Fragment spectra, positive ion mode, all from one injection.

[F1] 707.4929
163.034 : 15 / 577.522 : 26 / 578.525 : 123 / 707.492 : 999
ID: The ion is C35H72NaO12+. Another ion of the same compound would help confirm this. RT = 484 s

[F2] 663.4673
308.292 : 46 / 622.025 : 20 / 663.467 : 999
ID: Ion formula probably C33H68NaO11+. Another ion of the same compound would help confirm this. RT = 486 s

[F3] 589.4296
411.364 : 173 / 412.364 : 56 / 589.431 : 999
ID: Ion formula probably C30H62NaO9+. Another ion of the same compound would help confirm this. RT = 511 s

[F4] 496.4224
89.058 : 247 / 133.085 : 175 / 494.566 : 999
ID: Ion formula probably C26H58NO7+. A better scan would help confirm this. Some main peaks are unassigned, so the spectrum may be mixed. RT = 513 s

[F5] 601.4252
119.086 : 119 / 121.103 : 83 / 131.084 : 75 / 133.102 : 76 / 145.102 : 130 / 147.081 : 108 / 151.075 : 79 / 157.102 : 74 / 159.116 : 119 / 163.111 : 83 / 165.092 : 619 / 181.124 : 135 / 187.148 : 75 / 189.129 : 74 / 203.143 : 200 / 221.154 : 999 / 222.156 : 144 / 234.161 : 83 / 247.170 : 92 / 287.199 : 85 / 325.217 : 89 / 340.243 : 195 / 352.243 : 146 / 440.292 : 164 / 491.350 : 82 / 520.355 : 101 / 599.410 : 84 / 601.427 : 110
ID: Ion formula probably C40H57O4+. (p = 0.79). RT = 547 s.
Peak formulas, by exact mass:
119.086 C9H11+
133.102 C10H13+
145.102 C11H13+
147.081 C10H11O+
151.075 C9H11O2+
157.102 C12H13+
159.116 C12H15+
165.092 C10H13O2+
181.124 C11H17O2+
187.148 C14H19+
203.143 C14H19O+
221.154 C14H21O2+
247.170 C16H23O2+
325.217 C22H29O2+
440.292 C28H40O4+•
520.355 C34H48O4+•
601.427 C40H57O4+ precursor

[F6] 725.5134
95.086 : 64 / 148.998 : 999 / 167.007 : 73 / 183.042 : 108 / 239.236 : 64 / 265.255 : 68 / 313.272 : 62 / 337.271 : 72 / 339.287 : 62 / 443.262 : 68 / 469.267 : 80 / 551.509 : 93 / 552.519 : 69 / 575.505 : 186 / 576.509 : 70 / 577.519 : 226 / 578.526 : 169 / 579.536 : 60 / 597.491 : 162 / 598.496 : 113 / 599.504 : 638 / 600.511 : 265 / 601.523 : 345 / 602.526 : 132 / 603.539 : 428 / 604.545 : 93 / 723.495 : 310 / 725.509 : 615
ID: The ion is C41H74O8P+. A better scan would help confirm this. (p = 0.94). RT = 550 s.
Peak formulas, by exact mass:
95.086 C7H11+
183.042 C5H12O5P+
575.505 C37H67O4+
577.519 C37H69O4+
579.536 C37H71O4+
597.491 C39H65O4+
598.496 C39H66O4+•
599.504 C39H67O4+
600.511 C39H68O4+•
601.523 C39H69O4+
725.509 C41H74O8P+ precursor

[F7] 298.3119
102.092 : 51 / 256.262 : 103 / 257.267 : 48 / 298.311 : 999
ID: The ion is C19H40NO+. A better scan would help confirm this. RT = 555 s

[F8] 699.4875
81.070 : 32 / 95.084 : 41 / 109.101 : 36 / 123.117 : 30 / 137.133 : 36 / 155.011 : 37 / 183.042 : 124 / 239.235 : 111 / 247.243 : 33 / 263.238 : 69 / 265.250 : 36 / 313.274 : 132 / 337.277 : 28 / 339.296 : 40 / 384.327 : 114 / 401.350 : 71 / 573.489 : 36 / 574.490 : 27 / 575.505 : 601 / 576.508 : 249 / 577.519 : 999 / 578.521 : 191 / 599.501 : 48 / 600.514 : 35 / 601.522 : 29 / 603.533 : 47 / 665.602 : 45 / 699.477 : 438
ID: Tentatively the lipid PA 36:4 (C39H69O8P, [M+H]+). The selected precursor is its M+2 isotope peak. (p = 0.53). RT = 574 s

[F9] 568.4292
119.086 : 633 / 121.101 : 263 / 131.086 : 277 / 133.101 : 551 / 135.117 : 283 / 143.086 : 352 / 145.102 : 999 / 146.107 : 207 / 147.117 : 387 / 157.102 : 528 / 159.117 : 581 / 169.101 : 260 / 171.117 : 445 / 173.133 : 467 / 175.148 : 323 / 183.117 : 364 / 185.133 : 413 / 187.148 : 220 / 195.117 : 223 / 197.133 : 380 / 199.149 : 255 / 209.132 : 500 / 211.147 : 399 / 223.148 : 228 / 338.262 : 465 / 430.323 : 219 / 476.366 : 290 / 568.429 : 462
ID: Low-mass fragments fit 173.133 C13H17+, 171.117 C13H15+, 169.101 C13H13+, 159.117 C12H15+, 157.102 C12H13+, 147.117 C11H15+, 145.102 C11H13+, 143.086 C11H11+, 135.117 C10H15+, 133.101 C10H13+, 131.086 C10H11+, 121.101 C9H13+, 119.086 C9H11+. Formula: undetermined. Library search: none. RT = 581 s

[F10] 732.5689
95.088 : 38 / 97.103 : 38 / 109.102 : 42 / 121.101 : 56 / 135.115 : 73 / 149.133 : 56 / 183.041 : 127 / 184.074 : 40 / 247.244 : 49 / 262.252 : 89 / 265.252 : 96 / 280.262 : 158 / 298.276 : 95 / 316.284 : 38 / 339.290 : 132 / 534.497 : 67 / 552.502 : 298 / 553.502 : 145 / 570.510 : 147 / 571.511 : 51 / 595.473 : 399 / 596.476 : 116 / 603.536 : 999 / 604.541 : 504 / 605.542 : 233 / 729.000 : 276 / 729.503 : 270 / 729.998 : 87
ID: Low-mass fragments fit 149.133 C11H17+, 121.101 C9H13+. Formula: undetermined. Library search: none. RT = 582 s

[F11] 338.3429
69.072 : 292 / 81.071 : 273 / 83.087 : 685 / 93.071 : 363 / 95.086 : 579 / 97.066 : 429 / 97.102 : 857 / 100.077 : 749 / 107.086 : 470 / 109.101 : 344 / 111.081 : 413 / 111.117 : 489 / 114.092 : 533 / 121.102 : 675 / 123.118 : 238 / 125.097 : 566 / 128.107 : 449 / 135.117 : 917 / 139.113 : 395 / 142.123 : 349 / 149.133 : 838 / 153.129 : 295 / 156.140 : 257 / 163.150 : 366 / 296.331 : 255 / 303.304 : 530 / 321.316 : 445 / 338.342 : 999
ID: Tentatively the lipid FA 22:1 amide (C22H43NO, [M+H]+). (p = 0.50). RT = 585 s.
Peak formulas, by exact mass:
81.071 C6H9+
93.071 C7H9+
95.086 C7H11+
97.102 C7H13+
100.077 C5H10NO+
107.086 C8H11+
109.101 C8H13+
111.081 C7H11O+
111.117 C8H15+
114.092 C6H12NO+
121.102 C9H13+
125.097 C8H13O+
128.107 C7H14NO+
135.117 C10H15+
139.113 C9H15O+
142.123 C8H16NO+
149.133 C11H17+
163.150 C12H19+
296.331 C20H42N+ (loss of C2H2O)
321.316 C22H41O+ (loss of NH3)
338.342 C22H44NO+ precursor

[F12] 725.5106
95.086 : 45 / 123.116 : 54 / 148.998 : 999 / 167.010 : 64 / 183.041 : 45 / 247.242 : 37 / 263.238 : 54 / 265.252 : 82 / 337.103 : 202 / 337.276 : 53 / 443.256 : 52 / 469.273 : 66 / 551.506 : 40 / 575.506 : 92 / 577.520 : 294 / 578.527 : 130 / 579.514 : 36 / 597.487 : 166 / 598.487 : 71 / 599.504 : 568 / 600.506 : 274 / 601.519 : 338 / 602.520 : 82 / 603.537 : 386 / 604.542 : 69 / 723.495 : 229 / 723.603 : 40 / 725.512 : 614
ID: The ion is C41H74O8P+. A better scan would help confirm this. (p = 0.95). RT = 587 s.
Peak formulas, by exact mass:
95.086 C7H11+
263.238 C18H31O+
337.276 C21H37O3+
443.256 C23H40O6P+
469.273 C25H42O6P+
575.506 C37H67O4+
577.520 C37H69O4+
599.504 C39H67O4+
601.519 C39H69O4+
603.537 C39H71O4+
725.512 C41H74O8P+ precursor

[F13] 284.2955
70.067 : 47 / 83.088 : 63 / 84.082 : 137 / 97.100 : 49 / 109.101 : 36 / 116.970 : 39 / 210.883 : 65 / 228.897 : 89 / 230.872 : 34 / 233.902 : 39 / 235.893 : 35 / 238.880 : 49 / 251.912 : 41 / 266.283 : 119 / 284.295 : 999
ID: C18H38NO+; most likely C18H37NO as [M+H]+. No structure assigned. RT = 588 s

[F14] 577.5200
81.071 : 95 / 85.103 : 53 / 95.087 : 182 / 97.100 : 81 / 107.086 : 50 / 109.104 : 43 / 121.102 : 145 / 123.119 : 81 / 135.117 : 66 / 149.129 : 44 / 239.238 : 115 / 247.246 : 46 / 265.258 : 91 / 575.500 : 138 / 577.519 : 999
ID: Low-mass fragments fit 149.129 C6H17N2O2+, 135.117 C10H15+, 121.102 C9H13+, 107.086 C8H11+. Formula: undetermined. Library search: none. RT = 591 s

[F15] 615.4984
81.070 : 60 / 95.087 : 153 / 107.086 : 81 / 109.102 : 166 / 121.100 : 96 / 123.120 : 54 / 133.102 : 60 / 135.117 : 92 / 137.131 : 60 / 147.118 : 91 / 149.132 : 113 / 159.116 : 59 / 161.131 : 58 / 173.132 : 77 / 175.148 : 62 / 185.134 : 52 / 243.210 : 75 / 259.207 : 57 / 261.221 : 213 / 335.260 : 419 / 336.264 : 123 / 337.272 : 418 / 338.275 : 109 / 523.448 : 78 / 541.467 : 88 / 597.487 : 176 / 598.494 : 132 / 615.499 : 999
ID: Ion formula probably C39H67O5+. RT = 596 s

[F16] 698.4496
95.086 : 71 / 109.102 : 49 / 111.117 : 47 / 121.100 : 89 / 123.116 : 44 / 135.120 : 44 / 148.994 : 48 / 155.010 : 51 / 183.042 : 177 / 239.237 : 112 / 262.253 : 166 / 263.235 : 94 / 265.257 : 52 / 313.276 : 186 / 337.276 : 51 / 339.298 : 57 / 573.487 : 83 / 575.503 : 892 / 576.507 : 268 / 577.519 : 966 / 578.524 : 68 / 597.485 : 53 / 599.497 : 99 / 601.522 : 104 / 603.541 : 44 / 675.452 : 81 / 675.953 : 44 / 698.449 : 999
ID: Low-mass fragments fit 109.102 C8H13+, 95.086 C7H11+. Formula: undetermined. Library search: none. RT = 600 s

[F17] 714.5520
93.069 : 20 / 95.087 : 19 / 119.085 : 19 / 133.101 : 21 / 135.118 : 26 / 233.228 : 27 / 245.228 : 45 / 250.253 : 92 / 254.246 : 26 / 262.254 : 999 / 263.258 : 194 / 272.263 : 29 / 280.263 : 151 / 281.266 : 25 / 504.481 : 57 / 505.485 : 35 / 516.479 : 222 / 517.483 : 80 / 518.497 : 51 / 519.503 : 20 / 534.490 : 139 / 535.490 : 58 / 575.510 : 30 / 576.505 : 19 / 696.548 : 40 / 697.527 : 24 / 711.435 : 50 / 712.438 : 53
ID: Tentatively the lipid HexCer 34:2;O3 (C40H75NO9, [M+H]+). (p = 0.52). RT = 601 s.
Peak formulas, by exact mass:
245.228 C18H29+
250.253 C17H32N+
262.254 C18H32N+
280.263 C18H34NO+
504.481 C33H62NO2+
516.479 C34H62NO2+
534.490 C34H64NO3+
535.490 C38H63O+

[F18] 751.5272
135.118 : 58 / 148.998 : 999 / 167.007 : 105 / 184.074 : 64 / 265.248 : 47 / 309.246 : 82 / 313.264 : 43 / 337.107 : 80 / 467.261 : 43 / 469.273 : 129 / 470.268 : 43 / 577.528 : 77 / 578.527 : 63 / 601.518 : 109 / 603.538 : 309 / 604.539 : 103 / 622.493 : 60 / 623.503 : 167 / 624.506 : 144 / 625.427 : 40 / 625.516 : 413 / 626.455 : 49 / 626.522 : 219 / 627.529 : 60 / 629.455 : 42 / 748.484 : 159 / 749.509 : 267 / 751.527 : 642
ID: C41H77NaO8P+; most likely C41H77O8P as [M+Na]+. No structure assigned. Likely class: Glycerophospholipids. (p = 0.97). RT = 606 s.
Structure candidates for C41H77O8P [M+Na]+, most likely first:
0.30 CCCCCCCCC=CCCCCCCCC(=O)OCC(COP(=O)(O)OCC)OC(=O)CCCCCCCC=CCCCCCCCC
0.07 CCCCCCCCC=CCCCCCCCC(=O)OCC(COP(=O)(OC)OC)OC(=O)CCCCCCCC=CCCCCCCCC
0.63 not listed
Peak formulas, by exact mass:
148.998 C2H7NaO4P+
469.273 C25H42O6P+
603.538 C39H71O4+
625.427 C35H62O7P+
751.527 C41H77NaO8P+ precursor

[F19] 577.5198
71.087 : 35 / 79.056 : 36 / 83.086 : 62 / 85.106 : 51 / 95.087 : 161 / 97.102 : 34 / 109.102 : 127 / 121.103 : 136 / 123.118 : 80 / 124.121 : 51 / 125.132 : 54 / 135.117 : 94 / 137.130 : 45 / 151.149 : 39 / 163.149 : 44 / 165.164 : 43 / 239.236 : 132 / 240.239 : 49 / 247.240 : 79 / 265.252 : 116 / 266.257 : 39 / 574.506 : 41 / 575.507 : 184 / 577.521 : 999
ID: Low-mass fragments fit 165.164 C12H21+, 163.149 C12H19+, 151.149 C11H19+, 135.117 C10H15+, 109.102 C8H13+, 83.086 C6H11+. Formula: undetermined. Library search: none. RT = 612 s

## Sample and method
Source given for the study: food metagenome
Mass spectrometer: maXis
Run details: extract: ethanol; method: C18 RP-UHPLC, Bruker maXis Impact Q-TOF, positive mode LC-MS/MS; material: food and beverage
Title: Global Foodomics dataset 3500
